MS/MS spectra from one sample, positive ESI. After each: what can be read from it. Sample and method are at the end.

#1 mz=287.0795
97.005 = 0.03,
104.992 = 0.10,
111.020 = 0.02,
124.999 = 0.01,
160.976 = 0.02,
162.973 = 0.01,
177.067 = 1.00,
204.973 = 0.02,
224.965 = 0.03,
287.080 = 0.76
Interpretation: Ion formula probably C9H21O6P2+. Observed at 89.7 min.
Structure candidates for C9H20O6P2 [M+H]+, most likely first: CCC1(COP(C)(=O)OC)COP(C)(=O)OC1 (0.29) | not listed (0.71)
Peak formulas, by exact mass: m/z 177.067 C7H14O3P+ | m/z 287.080 precursor

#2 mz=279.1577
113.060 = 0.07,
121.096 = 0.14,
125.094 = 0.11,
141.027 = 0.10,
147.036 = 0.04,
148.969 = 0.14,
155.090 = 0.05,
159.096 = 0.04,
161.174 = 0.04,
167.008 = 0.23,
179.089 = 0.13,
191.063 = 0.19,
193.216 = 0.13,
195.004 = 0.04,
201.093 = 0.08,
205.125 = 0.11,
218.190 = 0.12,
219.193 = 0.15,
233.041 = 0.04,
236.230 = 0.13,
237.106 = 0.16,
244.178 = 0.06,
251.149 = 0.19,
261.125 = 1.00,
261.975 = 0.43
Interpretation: Composition C16H23O4+; not identified further. This scan alone may not settle the call. Some main peaks are unassigned, so the spectrum may be mixed. Observed at 89.5 min.

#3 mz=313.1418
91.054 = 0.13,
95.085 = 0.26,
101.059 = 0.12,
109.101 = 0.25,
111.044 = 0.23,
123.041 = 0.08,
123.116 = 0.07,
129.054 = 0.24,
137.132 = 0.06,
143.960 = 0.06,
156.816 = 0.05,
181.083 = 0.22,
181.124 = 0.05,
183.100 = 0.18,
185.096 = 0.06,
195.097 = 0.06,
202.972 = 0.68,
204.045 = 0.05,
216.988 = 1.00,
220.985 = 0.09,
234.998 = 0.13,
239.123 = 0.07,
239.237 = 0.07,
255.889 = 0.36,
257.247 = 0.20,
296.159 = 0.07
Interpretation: Ion formula probably C19H21O4+. This spectrum alone may not be enough to confirm it. Observed at 89.9 min.

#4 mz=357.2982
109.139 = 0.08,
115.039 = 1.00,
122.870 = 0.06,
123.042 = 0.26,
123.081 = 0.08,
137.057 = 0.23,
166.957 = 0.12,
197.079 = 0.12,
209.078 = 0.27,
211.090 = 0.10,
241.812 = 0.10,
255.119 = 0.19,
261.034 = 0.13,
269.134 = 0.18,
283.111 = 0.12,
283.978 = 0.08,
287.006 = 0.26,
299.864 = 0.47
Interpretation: Likely formula C21H40O4 ([M+H]+, ion C21H41O4+). Observed at 89.7 min.

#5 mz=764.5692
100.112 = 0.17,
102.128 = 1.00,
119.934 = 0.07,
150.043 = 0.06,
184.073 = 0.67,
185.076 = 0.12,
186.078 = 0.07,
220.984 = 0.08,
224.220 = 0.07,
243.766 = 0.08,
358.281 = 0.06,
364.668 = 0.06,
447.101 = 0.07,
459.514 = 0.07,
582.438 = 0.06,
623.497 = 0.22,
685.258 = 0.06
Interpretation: By mass alone: 102.128 C6H16N+, 100.112 C6H14N+. Observed at 90.0 min.

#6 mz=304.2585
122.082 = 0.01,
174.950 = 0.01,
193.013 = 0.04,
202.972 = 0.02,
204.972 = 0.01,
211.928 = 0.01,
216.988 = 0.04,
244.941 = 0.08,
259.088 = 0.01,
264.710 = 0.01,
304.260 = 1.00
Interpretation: Composition C18H35NNaO+; not identified further. Another ion of the same compound would help confirm this. Observed at 89.5 min.

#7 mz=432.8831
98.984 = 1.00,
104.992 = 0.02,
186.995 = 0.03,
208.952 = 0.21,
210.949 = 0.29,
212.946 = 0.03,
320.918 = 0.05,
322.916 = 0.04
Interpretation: Likely inorganic or metal-containing ion. Observed at 89.5 min.

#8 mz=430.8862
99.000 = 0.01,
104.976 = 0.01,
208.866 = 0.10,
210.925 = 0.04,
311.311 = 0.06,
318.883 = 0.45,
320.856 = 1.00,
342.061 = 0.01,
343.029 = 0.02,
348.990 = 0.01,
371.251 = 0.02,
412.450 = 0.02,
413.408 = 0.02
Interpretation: Likely inorganic or metal-containing ion. This scan alone may not settle the call. Observed at 89.9 min.

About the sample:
Sample origin: Mus musculus
Acquired on: LTQ Orbitrap Velos
This injection: treatment: West Nile virus E218A mutant; strain: C57BL/6J; extract: MPLEx chloroform/methanol, lipid phase; time: 1 days; method: LC-MS/MS lipidomics, positive mode, C18 150 mm; material: brain cortex
Project: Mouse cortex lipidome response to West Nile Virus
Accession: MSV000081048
